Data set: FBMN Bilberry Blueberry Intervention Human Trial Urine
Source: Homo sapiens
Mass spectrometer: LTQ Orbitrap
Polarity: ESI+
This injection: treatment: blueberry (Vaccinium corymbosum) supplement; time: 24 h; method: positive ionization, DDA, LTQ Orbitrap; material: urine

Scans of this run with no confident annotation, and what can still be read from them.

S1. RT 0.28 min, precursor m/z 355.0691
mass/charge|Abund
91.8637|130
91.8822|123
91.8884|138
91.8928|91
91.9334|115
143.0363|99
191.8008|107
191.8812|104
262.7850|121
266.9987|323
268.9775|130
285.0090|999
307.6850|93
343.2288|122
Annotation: Reads as inorganic or metal-containing ion. (p = 0.65)

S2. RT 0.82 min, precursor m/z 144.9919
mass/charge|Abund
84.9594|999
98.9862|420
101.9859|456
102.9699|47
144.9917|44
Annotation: Reads as inorganic or metal-containing ion. (p = 0.80)

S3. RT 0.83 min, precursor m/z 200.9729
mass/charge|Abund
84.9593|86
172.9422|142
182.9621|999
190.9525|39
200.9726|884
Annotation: Reads as inorganic or metal-containing ion. (p = 0.80)

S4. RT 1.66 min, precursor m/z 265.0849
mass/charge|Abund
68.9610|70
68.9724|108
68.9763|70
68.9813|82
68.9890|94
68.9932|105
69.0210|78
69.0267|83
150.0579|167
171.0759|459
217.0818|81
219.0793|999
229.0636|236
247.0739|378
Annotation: [M+H]+ of C9H16N2O5S; a weak lead is Methionyl-Aspartate, CSCCC(N)C(=O)NC(CC(=O)O)C(=O)O or something close to it. (p = 0.57).
Peaks:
150.0579 = C5H12NO2S+
171.0759 = C7H11N2O3+ loss of C2H6O2S
217.0818 = C8H13N2O5+ loss of CH4S
219.0793 = C8H15N2O3S+ loss of CH2O2
229.0636 = C9H13N2O3S+ loss of 2 H2O
247.0739 = C9H15N2O4S+ loss of H2O

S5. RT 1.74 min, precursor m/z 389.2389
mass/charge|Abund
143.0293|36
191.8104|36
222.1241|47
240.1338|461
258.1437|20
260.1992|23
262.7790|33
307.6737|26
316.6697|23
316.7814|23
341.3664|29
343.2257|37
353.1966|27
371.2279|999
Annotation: Tentative composition C17H33N4O6+. (p = 0.76).
Peaks:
240.1338 = C11H18N3O3+
371.2279 = C17H31N4O5+ loss of H2O
Chance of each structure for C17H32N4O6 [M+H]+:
Glu-Lys-Leu, CC(C)CC(NC(=O)C(CCCCN)NC(=O)C(N)CCC(=O)O)C(=O)O (0.10)
Glu-Lys-Ile, CCC(C)C(NC(=O)C(CCCCN)NC(=O)C(N)CCC(=O)O)C(=O)O (0.06)
none of these (0.84)

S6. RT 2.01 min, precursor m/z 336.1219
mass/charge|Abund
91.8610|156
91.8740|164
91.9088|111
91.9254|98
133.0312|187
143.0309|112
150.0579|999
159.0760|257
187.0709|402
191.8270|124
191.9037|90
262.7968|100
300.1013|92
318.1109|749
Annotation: Ion C12H22N3O6S+, likely [M+H]+ of C12H21N3O6S; structure open. (p = 0.75).
Peaks:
133.0312 = C5H9O2S+
150.0579 = C5H12NO2S+
159.0760 = C6H11N2O3+
187.0709 = C7H11N2O4+
300.1013 = C12H18N3O4S+ loss of 2 H2O
318.1109 = C12H20N3O5S+ loss of H2O
Chance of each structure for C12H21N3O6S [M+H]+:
Ala-Asp-Met, CSCCC(NC(=O)C(CC(=O)O)NC(=O)C(C)N)C(=O)O (0.16)
Gly-Glu-Met, CSCCC(NC(=O)C(CCC(=O)O)NC(=O)CN)C(=O)O (0.12)
Asp-Ala-Met, CSCCC(NC(=O)C(C)NC(=O)C(N)CC(=O)O)C(=O)O (0.05)
Glu-Gly-Met, CSCCC(NC(=O)CNC(=O)C(N)CCC(=O)O)C(=O)O (0.03)
none of these (0.64)

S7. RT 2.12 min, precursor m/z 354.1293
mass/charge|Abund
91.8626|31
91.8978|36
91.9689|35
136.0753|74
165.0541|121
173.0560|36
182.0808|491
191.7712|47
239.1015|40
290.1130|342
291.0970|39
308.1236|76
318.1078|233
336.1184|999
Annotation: [M+H]+ of C15H19N3O7; a weak lead is Asp-Gly-Tyr, NC(CC(=O)O)C(=O)NCC(=O)NC(Cc1ccc(O)cc1)C(=O)O or something close to it. (p = 0.59).
Peaks:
136.0753 = C8H10NO+
165.0541 = C9H9O3+
182.0808 = C9H12NO3+
239.1015 = C11H15N2O4+
290.1130 = C14H16N3O4+ loss of CH2O2 + H2O
308.1236 = C14H18N3O5+ loss of CH2O2
318.1078 = C15H16N3O5+ loss of 2 H2O
336.1184 = C15H18N3O6+ loss of H2O
Chance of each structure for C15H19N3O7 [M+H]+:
Asp-Gly-Tyr, NC(CC(=O)O)C(=O)NCC(=O)NC(Cc1ccc(O)cc1)C(=O)O (0.59)
none of these (0.41)

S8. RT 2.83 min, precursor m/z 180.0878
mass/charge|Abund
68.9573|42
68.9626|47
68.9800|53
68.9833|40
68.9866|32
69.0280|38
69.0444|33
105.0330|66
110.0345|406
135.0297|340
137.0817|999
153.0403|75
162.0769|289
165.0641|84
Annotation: Tentatively CN(C)c1nc2nc[nH]c2c(=O)[nH]1 (C7H9N5O, [M+H]+). (p = 0.60).
Peaks:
110.0345 = C4H4N3O+ loss of C3H6N2
135.0297 = C5H3N4O+ loss of C2H7N
137.0817 = C6H9N4+ loss of HNCO
162.0769 = C7H8N5+ loss of H2O
Chance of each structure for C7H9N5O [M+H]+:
CN(C)c1nc2nc[nH]c2c(=O)[nH]1 (0.60)
6-(dimethylamino)-3,7-dihydropurin-2-one, CN(C)c1nc(=O)[nH]c2nc[nH]c12 (0.04)
none of these (0.36)

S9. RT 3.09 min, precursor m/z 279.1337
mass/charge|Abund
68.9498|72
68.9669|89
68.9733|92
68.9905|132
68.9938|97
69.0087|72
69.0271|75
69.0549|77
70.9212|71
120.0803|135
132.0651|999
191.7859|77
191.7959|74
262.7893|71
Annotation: Ion C14H19N2O4+, likely [M+H]+ of C14H18N2O4; structure open. (p = 0.90).
Peaks:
69.0087 = C2HN2O+
120.0803 = C8H10N+
132.0651 = C5H10NO3+
Chance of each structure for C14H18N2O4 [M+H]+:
NC(Cc1ccccc1)C(=O)N1CC(O)CC1C(=O)O (0.16)
none of these (0.84)

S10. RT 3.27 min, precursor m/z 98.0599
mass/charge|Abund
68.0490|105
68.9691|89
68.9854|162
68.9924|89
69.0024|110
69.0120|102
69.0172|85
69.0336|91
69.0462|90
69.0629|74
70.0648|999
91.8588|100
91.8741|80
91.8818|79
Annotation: Composition C5H8NO+; not identified further. (p = 0.94).
Peaks:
68.0490 = C4H6N+ loss of CH2O
69.0336 = C4H5O+ loss of CH3N
70.0648 = C4H8N+ loss of CO
Chance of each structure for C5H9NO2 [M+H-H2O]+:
Proline, O=C(O)C1CCCN1 (0.22)
none of these (0.78)

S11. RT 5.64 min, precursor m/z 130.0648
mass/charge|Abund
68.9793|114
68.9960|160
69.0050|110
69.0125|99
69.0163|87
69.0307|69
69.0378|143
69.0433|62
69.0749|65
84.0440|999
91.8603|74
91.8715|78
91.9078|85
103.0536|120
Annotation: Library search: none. Formula: undetermined. Losses from the precursor: HCN to 103.0536.

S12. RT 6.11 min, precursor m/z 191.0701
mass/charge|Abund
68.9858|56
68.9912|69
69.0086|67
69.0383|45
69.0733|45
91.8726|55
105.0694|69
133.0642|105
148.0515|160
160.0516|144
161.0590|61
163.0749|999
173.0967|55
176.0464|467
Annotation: Likely 3,4-Dimethoxycinnamic acid, COc1ccc(C=CC(=O)O)cc1OC (C11H12O4, [M+H-H2O]+). (p = 0.88).
Peaks:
105.0694 = C8H9+ loss of C3H2O3
133.0642 = C9H9O+ loss of C2H2O2
148.0515 = C9H8O2+•
160.0516 = C10H8O2+•
161.0590 = C10H9O2+ loss of CH2O
163.0749 = C10H11O2+ loss of CO
176.0464 = C10H8O3+•
Chance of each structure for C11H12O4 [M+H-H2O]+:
3,4-Dimethoxycinnamic acid, COc1ccc(C=CC(=O)O)cc1OC (0.88)
none of these (0.12)

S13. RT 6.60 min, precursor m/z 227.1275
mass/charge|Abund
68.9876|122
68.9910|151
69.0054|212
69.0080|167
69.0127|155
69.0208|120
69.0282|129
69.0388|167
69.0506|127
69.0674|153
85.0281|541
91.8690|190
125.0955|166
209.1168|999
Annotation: Composition C12H19O4+; not identified further. Some main peaks are unassigned, so the spectrum may be mixed.

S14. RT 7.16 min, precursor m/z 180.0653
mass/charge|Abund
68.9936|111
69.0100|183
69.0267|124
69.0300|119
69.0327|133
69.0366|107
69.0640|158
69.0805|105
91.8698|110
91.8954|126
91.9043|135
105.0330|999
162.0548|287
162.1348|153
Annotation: Tentatively Hippuric acid, O=C(O)CNC(=O)c1ccccc1 (C9H9NO3, [M+H]+). Some main peaks are unassigned, so the spectrum may be mixed.

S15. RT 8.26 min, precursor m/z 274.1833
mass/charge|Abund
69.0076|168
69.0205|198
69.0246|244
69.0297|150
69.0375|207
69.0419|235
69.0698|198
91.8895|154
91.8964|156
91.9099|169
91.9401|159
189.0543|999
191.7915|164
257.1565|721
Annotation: Tentative composition C14H28NO2S+. This scan alone may not settle the call. Some main peaks are unassigned, so the spectrum may be mixed.

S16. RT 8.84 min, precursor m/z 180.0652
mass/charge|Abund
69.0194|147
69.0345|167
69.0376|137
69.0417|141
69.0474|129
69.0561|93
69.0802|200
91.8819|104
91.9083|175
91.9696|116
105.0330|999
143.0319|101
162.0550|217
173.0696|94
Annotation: Tentatively Hippuric acid, O=C(O)CNC(=O)c1ccccc1 (C9H9NO3, [M+H]+).

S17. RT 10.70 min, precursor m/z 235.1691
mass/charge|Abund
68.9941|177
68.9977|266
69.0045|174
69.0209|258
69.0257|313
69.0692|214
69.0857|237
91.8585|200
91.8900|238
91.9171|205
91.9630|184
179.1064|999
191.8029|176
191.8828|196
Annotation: Ion C15H23O2+, likely [M+H]+ of C15H22O2; structure open. Some main peaks are unassigned, so the spectrum may be mixed.
